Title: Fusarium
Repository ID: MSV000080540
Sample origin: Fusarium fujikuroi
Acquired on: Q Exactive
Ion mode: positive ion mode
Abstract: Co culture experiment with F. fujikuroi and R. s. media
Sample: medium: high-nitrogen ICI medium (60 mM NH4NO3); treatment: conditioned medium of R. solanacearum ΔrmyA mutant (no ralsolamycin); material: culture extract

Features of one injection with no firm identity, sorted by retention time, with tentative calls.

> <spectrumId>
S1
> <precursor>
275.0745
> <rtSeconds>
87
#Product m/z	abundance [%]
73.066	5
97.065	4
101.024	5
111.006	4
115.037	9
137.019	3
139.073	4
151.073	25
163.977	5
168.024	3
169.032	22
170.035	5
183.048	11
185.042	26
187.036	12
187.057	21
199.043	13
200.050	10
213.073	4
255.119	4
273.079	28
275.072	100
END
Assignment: Fragments with one fitting formula: 101.024 C4H5O3+, 97.065 C6H9O+, 73.066 C4H9O+. No confident formula. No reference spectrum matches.

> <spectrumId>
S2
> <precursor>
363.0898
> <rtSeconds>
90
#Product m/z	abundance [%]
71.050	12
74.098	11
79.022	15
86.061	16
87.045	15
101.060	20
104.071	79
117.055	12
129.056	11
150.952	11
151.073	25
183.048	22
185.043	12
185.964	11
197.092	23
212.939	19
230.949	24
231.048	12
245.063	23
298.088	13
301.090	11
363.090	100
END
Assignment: The ion is C12H20NaO11+. A better scan would help confirm this.

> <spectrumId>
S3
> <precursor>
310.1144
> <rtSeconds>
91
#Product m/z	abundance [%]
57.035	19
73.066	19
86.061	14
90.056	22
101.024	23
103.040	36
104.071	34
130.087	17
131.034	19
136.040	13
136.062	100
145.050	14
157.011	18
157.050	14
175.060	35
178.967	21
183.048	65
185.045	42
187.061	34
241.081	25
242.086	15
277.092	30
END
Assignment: C12H16N5O5+; most likely C12H15N5O5 as [M+H]+. No structure assigned. Confidence 0.76.
Ranked candidates for C12H15N5O5 [M+H]+: CC(=O)OC1C(O)C(CO)OC1n1cnc2c(N)ncnc21, p=0.15 | CC(=O)OCC1OC(n2cnc3c(N)ncnc32)C(O)C1O, p=0.13 | CCOC(=O)C1OC(n2cnc3c(N)ncnc32)C(O)C1O, p=0.07 | something else, p=0.65
Fragment ions: 187.061 C8H11O5+ | 185.045 C8H9O5+ | 175.060 C7H11O5+ | 157.050 C7H9O4+ | 145.050 C6H9O4+ | 136.062 C5H6N5+ | 136.040 C7H6NO2+ | 131.034 C5H7O4+ | 130.087 C6H12NO2+ | 104.071 C4H10NO2+ | 103.040 C4H7O3+ | 101.024 C4H5O3+ | 90.056 C3H8NO2+ | 86.061 C4H8NO+ | 73.066 C4H9O+ | 57.035 C3H5O+

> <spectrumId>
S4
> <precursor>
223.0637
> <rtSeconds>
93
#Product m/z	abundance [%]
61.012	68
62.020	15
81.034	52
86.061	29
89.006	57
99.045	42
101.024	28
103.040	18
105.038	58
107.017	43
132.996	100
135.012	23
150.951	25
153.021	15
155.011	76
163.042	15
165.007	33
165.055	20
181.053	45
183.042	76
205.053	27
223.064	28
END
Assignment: Mass differences fit H2O to 205.053, C2H2O to 181.053, C2H4O2 to 163.042, C6H10O5 to 61.012. Fragments with one fitting formula: 103.040 C4H7O3+, 101.024 C4H5O3+, 99.045 C5H7O2+, 81.034 C5H5O+. No confident formula. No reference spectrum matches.

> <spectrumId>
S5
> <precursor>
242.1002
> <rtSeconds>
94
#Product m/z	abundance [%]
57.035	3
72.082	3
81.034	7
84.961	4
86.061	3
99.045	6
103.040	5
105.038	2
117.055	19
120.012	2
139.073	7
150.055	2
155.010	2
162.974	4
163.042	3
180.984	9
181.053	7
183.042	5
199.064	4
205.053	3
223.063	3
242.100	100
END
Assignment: C9H17NNaO5+; most likely C9H17NO5 as [M+Na]+. No structure assigned. This ion alone may not settle the call. Confidence 0.79.
Fragment ions: 242.100 C9H17NNaO5+ (precursor) | 150.055 C8H8NO2+ (loss of CH9NaO3) | 139.073 C6H12NaO2+ | 117.055 C5H9O3+ | 103.040 C4H7O3+ | 99.045 C5H7O2+ | 86.061 C4H8NO+ | 81.034 C5H5O+ | 72.082 C4H10N+ | 57.035 C3H5O+

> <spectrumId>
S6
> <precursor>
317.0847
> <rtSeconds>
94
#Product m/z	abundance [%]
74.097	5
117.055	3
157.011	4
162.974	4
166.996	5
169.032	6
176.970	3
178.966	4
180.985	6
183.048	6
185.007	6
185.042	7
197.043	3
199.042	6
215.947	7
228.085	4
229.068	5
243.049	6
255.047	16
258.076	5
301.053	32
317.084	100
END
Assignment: Tentative composition C11H18NaO9+. This ion alone may not settle the call. Confidence 0.55.
Fragment ions: 317.084 C11H18NaO9+ (precursor) | 301.053 C10H14NaO9+ (loss of CH4) | 258.076 C11H14O7+• | 255.047 C9H12NaO7+ (loss of C2H6O2) | 243.049 C8H12NaO7+ (loss of C3H6O2) | 229.068 C8H14NaO6+ (loss of C3H4O3) | 197.043 C7H10NaO5+ | 185.042 C6H10NaO5+ | 185.007 C5H6NaO6+ | 166.996 C5H4NaO5+ | 157.011 C4H6NaO5+ | 117.055 C5H9O3+

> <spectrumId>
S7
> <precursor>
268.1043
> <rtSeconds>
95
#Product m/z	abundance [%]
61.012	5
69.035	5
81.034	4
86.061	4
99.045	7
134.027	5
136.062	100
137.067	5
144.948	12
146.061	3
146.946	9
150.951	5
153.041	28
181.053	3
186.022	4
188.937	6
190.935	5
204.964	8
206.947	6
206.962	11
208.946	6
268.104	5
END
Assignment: [M+H]+ of C10H13N5O4; a weak lead is Adenosine, Nc1ncnc2c1ncn2C1OC(CO)C(O)C1O or something close to it. Confidence 0.52.
Ranked candidates for C10H13N5O4 [M+H]+: Adenosine, Nc1ncnc2c1ncn2C1OC(CO)C(O)C1O, p=0.24 | 2-(hydroxymethyl)-5-(2-imino-1H-purin-9-yl)oxolane-3,4-diol, N=c1nc2c(c[nH]1)ncn2C1OC(CO)C(O)C1O, p=0.04 | something else, p=0.72
Fragment ions: 268.104 C10H14N5O4+ (precursor) | 153.041 C5H5N4O2+ | 136.062 C5H6N5+ | 99.045 C5H7O2+ | 81.034 C5H5O+ | 69.035 C4H5O+

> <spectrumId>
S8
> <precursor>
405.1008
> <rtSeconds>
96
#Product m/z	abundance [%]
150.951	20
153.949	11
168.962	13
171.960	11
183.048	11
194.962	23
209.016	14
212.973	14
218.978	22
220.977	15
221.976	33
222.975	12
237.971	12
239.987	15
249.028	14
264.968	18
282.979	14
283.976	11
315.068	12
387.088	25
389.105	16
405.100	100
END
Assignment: The ion is C14H22NaO12+. This ion alone may not settle the call.

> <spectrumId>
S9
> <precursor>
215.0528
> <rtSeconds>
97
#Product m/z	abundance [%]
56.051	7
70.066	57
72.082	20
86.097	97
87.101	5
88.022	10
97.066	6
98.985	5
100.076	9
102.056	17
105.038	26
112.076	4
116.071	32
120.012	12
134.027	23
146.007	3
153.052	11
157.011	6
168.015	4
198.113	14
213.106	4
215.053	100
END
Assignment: Ranked ion formulas (unconfirmed): C5H15N2O3S2+ (score 0.08, explains 81%). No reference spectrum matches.

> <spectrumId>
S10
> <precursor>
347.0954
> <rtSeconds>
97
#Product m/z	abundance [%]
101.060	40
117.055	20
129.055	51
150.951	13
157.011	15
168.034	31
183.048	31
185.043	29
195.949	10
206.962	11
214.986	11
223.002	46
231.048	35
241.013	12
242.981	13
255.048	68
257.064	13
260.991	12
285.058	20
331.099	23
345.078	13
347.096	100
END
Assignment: C12H20NaO10+; most likely C12H20O10 as [M+Na]+. No structure assigned. A better scan would help confirm this. Confidence 0.84.
Fragment ions: 347.096 C12H20NaO10+ (precursor) | 285.058 C10H14NaO8+ (loss of C2H6O2) | 257.064 C9H14NaO7+ (loss of C3H6O3) | 255.048 C9H12NaO7+ (loss of C3H8O3) | 231.048 C7H12NaO7+ | 185.043 C6H10NaO5+ | 157.011 C4H6NaO5+ | 129.055 C6H9O3+ | 117.055 C5H9O3+ | 101.060 C5H9O2+

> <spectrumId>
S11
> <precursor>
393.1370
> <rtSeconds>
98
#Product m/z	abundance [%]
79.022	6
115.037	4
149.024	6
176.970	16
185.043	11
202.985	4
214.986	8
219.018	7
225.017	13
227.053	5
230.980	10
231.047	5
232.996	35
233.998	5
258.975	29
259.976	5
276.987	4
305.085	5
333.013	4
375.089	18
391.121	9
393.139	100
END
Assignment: No confident formula. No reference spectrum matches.

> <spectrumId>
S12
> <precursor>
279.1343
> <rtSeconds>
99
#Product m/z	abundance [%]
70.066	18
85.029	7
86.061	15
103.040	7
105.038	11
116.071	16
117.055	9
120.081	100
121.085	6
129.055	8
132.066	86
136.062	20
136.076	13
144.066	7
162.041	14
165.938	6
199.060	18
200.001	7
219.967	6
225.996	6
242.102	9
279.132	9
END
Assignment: [M+H]+ of C14H18N2O4; a weak lead is NC(Cc1ccccc1)C(=O)N1CC(O)CC1C(=O)O or something close to it. Likely class: Carboxylic acids and derivatives. Confidence 0.55.
Ranked candidates for C14H18N2O4 [M+H]+: NC(Cc1ccccc1)C(=O)N1CC(O)CC1C(=O)O, p=0.55 | NC(Cc1ccccc1)C(=O)OC1CCNC1C(=O)O, p=0.05 | something else, p=0.40
Fragment ions: 279.132 C14H19N2O4+ (precursor) | 144.066 C6H10NO3+ | 136.076 C8H10NO+ | 132.066 C5H10NO3+ | 129.055 C6H9O3+ | 120.081 C8H10N+ | 117.055 C5H9O3+ | 116.071 C5H10NO2+ | 103.040 C4H7O3+ | 86.061 C4H8NO+ | 85.029 C4H5O2+ | 70.066 C4H8N+

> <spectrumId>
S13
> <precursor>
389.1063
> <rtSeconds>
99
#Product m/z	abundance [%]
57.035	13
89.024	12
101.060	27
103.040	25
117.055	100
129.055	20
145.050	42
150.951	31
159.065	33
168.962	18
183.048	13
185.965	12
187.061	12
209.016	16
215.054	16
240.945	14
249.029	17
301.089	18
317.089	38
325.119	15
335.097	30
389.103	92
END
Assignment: Fragments with one fitting formula: 117.055 C5H9O3+, 103.040 C4H7O3+, 101.060 C5H9O2+, 89.024 C3H5O3+, 57.035 C3H5O+. No confident formula. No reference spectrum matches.

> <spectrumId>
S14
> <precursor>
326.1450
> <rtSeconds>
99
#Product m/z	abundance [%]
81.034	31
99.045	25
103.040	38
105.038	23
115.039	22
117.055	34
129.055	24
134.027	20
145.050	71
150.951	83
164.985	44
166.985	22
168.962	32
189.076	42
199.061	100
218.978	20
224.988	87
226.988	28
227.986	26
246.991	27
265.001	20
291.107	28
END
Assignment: Tentative composition C12H24NO9+. Much of the strong signal is not assigned to this ion.

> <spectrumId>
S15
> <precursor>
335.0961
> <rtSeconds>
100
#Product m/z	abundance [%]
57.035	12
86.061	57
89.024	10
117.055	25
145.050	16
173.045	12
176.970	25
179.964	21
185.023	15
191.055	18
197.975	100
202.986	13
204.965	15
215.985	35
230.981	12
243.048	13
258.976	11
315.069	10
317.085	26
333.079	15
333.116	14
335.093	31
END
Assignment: Tentative composition C11H20NaO10+. A better scan would help confirm this. Much of the strong signal is not assigned to this ion.

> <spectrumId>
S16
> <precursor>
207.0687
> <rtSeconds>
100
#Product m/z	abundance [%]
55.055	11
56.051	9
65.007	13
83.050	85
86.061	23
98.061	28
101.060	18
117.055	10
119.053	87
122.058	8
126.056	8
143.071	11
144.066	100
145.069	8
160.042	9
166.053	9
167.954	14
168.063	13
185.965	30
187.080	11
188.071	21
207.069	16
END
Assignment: Fragments with one fitting formula: 144.066 C6H10NO3+, 117.055 C5H9O3+, 101.060 C5H9O2+, 83.050 C5H7O+, 55.055 C4H7+. No confident formula. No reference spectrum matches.

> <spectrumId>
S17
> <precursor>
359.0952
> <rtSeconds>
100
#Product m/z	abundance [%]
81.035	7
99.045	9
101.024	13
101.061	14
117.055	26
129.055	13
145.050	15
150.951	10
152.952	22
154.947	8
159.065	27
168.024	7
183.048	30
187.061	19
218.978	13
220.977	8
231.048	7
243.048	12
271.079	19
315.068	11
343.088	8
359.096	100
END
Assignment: Fragments with one fitting formula: 117.055 C5H9O3+, 101.061 C5H9O2+, 101.024 C4H5O3+, 99.045 C5H7O2+, 81.035 C5H5O+. No confident formula. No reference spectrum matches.

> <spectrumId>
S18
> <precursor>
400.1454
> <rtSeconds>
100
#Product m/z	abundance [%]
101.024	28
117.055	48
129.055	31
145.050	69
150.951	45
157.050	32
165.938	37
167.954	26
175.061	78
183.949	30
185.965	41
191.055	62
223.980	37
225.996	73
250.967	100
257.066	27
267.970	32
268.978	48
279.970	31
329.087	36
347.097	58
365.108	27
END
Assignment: C14H26NO12+; most likely C14H22O12 as [M+NH4]+. No structure assigned. Confidence 0.97.
Fragment ions: 365.108 C14H21O11+ (loss of H2O + NH3) | 347.097 C14H19O10+ (loss of 2 H2O + NH3) | 329.087 C14H17O9+ (loss of H9NO3) | 257.066 C11H13O7+ | 223.980 C5H4O10+• | 191.055 C7H11O6+ | 175.061 C7H11O5+ | 157.050 C7H9O4+ | 145.050 C6H9O4+ | 129.055 C6H9O3+ | 117.055 C5H9O3+ | 101.024 C4H5O3+

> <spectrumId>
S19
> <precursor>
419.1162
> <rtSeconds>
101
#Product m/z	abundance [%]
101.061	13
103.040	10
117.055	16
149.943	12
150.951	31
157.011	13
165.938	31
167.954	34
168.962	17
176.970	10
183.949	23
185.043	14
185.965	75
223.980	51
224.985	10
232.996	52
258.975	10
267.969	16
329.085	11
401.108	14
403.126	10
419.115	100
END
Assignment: Tentative composition C15H24NaO12+. This ion alone may not settle the call. Confidence 0.76.
Fragment ions: 419.115 C15H24NaO12+ (precursor) | 401.108 C15H22NaO11+ (loss of H2O) | 329.085 C12H18NaO9+ (loss of C3H6O3) | 223.980 C5H4O10+• | 185.043 C6H10NaO5+ | 168.962 C2HO9+ | 157.011 C4H6NaO5+ | 117.055 C5H9O3+ | 103.040 C4H7O3+ | 101.061 C5H9O2+

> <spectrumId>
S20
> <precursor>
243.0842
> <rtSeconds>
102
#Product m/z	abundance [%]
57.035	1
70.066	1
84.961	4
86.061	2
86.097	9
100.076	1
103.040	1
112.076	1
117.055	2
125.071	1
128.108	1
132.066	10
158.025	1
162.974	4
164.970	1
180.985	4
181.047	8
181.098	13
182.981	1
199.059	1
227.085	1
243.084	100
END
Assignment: Fragments with one fitting formula: 132.066 C5H10NO3+, 117.055 C5H9O3+, 103.040 C4H7O3+, 100.076 C5H10NO+, 86.061 C4H8NO+, 57.035 C3H5O+. No confident formula. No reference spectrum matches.

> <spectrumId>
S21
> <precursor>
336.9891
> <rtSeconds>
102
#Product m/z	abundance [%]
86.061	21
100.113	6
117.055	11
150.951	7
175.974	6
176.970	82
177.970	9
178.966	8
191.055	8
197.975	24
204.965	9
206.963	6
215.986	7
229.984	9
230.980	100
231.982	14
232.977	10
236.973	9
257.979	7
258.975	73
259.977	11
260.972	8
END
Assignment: Reads as inorganic or metal-containing ion. Confidence 0.80.

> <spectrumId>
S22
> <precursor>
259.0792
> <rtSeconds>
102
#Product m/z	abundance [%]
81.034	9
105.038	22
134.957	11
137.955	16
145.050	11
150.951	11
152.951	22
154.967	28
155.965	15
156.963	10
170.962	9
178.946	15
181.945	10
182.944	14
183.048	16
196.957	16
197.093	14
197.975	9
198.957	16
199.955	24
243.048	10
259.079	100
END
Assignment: Fragments with one fitting formula: 81.034 C5H5O+. No confident formula. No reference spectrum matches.
